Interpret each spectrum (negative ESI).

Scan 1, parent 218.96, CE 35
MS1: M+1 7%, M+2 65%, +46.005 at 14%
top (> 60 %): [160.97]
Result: Best ion formula, uncertain: C8H5Cl2O3-. RT = 722 s

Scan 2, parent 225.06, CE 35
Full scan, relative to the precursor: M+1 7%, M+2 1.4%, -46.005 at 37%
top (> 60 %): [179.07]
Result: Best ion formula, uncertain: C7H13O8-. Another ion of the same compound would help confirm this. RT = 717 s

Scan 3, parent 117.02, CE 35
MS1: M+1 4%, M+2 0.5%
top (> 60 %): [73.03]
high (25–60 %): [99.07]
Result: Likely formula C4H6O4 ([M-H]-, ion C4H5O4-). Estimated probability 0.88. RT = 716 s.
Candidates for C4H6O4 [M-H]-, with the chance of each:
Succinic acid, O=C(O)CCC(=O)O, p=0.18
Methylmalonic acid, CC(C(=O)O)C(=O)O, p=0.07
2-hydroxy-3-oxobutanoic acid, CC(=O)C(O)C(=O)O, p=0.05
3-Methoxy-3-oxopropanoic acid, COC(=O)CC(=O)O, p=0.04
none of these, p=0.66

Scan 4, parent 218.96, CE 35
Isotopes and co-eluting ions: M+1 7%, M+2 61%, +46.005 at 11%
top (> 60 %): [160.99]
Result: Composition C8H5Cl2O3-; not identified further. A better scan would help confirm this. RT = 715 s

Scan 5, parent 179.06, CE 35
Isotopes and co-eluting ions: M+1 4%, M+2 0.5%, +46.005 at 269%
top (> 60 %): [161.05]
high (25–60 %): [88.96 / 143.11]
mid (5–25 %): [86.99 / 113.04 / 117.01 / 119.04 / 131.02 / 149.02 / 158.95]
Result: Best ion formula, uncertain: C6H11O6-. RT = 722 s

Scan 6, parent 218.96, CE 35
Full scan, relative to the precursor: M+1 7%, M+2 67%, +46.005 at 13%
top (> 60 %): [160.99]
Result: Best ion formula, uncertain: C8H5Cl2O3-. RT = 718 s

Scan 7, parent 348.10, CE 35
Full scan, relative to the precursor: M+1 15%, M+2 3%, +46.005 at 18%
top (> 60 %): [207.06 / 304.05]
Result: Tentatively Ampicillin, CC1(C)SC2C(NC(=O)C(N)c3ccccc3)C(=O)N2C1C(=O)O or a related isomer (C16H19N3O4S, [M-H]-). A better scan would help confirm this. Estimated probability 0.56. RT = 715 s.
Candidates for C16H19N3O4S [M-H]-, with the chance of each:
Ampicillin, CC1(C)SC2C(NC(=O)C(N)c3ccccc3)C(=O)N2C1C(=O)O, p=0.56
CC1(C)SC2CN(NC(=O)Cc3ccccc3)C(=O)N2C1C(=O)O, p=0.06
Penicillin T, CC1(C)SC2C(NC(=O)Cc3ccc(N)cc3)C(=O)N2C1C(=O)O, p=0.06
cephradine, CC1=C(C(=O)O)N2C(=O)C(NC(=O)C(N)C3=CCC=CC3)C2SC1, p=0.04
none of these, p=0.28

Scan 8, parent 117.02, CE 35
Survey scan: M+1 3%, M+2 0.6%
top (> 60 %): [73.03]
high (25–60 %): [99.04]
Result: Likely formula C4H6O4 ([M-H]-, ion C4H5O4-). RT = 720 s

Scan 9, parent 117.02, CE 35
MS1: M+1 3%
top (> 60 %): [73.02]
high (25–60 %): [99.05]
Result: Composition C4H5O4-; not identified further. A better scan would help confirm this. RT = 718 s

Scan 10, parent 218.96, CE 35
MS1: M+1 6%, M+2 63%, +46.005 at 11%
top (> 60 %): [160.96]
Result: Composition C8H5Cl2O3-; not identified further. A better scan would help confirm this. RT = 719 s

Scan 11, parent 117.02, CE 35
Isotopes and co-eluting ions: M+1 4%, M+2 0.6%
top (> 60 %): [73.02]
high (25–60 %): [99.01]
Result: Best ion formula, uncertain: C4H5O4-. RT = 714 s

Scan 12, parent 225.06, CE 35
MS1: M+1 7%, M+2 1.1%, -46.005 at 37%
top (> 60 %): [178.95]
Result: Best ion formula, uncertain: C7H13O8-. Another ion of the same compound would help confirm this. RT = 719 s

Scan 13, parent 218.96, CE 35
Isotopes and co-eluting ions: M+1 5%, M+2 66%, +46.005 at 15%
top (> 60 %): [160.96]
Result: Composition C8H5Cl2O3-; not identified further. RT = 713 s

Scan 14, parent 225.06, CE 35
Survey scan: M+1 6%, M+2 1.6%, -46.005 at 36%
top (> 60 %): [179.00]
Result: Best ion formula, uncertain: C7H13O8-. A better scan would help confirm this. RT = 712 s

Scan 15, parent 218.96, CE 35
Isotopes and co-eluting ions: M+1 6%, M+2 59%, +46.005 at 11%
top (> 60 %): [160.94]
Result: Composition C8H5Cl2O3-; not identified further. A better scan would help confirm this. RT = 716 s

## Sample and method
Listed for the study as a whole: Jatropha curcas, blank sample
Acquired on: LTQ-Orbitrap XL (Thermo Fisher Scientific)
Run details: dev stage: stage 2; tissue: fruit; isolate: KDRI2022_SE15_JC0002
Title: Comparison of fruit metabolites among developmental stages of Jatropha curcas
